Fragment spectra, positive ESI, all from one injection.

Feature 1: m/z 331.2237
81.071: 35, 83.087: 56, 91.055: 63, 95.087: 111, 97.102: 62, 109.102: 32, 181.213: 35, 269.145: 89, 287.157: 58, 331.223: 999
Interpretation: By mass alone: 109.102 C8H13+, 97.102 C7H13+, 95.087 C7H11+, 83.087 C6H11+, 81.071 C6H9+. No formula scored well. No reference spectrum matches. Retention time: 411 s.

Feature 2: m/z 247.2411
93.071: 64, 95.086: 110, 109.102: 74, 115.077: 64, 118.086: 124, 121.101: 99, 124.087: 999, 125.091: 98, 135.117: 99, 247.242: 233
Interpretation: The ion is C18H31+. This scan alone may not settle the call. Some main peaks are unassigned, so the spectrum may be mixed. Retention time: 412 s.

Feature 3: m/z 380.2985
85.102: 277 (C6H13+), 89.060: 999 (C4H9O2+), 133.086: 395 (C6H13O3+), 177.112: 94 (C8H17O4+), 195.122: 547 (C8H19O5+ (C11H23NO lost)), 335.279: 447 (C18H39O5+ (CH3NO lost)), 336.283: 118, 339.220: 315, 340.223: 88, 357.230: 178
Interpretation: Ion C19H42NO6+, likely [M+NH4]+ of C19H38O6; structure open. Class: Carboxylic acids and derivatives. This scan alone may not settle the call. Retention time: 413 s.
Ranked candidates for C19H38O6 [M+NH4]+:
  CCCCCCCCCCOCCOCCOCCOCCOC=O (in silico), p=17%
  something else, p=83%

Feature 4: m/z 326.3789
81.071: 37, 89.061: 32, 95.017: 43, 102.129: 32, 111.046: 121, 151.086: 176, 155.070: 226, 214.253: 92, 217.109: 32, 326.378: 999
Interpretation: The ion is C22H48N+. This scan alone may not settle the call. Retention time: 413 s.

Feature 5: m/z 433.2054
83.051: 67 (C5H7O+), 111.046: 141 (C6H7O2+), 119.087: 92 (C9H11+), 155.070: 999 (C8H11O3+), 156.076: 104, 173.081: 204 (C8H13O4+), 200.237: 133, 217.110: 112 (C10H17O5+), 389.186: 63, 433.206: 274 (precursor)
Interpretation: Tentatively 1,4,7,14,17,20-hexaoxacyclohexacosane-8,13,21,26-tetrone, O=C1CCCCC(=O)OCCOCCOC(=O)CCCCC(=O)OCCOCCO1 (C20H32O10, [M+H]+). Class: Carboxylic acids and derivatives. Retention time: 414 s.
Ranked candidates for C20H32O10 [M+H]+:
  1,4,7,14,17,20-hexaoxacyclohexacosane-8,13,21,26-tetrone, O=C1CCCCC(=O)OCCOCCOC(=O)CCCCC(=O)OCCOCCO1, p=65%
  something else, p=35%

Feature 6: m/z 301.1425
81.071: 186 (C6H9+), 83.087: 225 (C6H11+), 95.086: 323 (C7H11+), 97.103: 177 (C7H13+), 99.082: 62 (C6H11O+), 109.103: 250 (C8H13+ (C8H9NaO4 lost)), 133.103: 221 (C10H13+ (C6H9NaO4 lost)), 147.117: 62 (C11H15+ (C5H7NaO4 lost)), 173.133: 307, 301.145: 999 (precursor)
Interpretation: [M+Na]+ of C16H22O4; a weak lead is Butyl isobutyl phthalate, CCCCOC(=O)c1ccccc1C(=O)OCC(C)C or something close to it. Class: Benzene and substituted derivatives. Another ion of the same compound would help confirm this. Retention time: 415 s.

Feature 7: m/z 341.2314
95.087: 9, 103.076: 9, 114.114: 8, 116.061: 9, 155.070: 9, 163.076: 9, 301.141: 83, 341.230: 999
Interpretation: The ion is C17H34NaO5+. Another ion of the same compound would help confirm this. Retention time: 418 s.

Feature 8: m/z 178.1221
88.023: 34, 91.055: 142 (C7H7+ (C4H9NO lost)), 95.087: 20 (C7H11+ (C4H5NO lost)), 116.973: 19, 119.049: 466 (C8H7O+ (C3H9N lost)), 120.054: 33, 121.066: 18, 132.104: 18, 155.975: 64, 178.122: 999 (precursor)
Interpretation: The ion is C11H16NO+. This scan alone may not settle the call. Retention time: 418 s.

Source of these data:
Sample origin: Homo sapiens
MS platform: Q Exactive
Study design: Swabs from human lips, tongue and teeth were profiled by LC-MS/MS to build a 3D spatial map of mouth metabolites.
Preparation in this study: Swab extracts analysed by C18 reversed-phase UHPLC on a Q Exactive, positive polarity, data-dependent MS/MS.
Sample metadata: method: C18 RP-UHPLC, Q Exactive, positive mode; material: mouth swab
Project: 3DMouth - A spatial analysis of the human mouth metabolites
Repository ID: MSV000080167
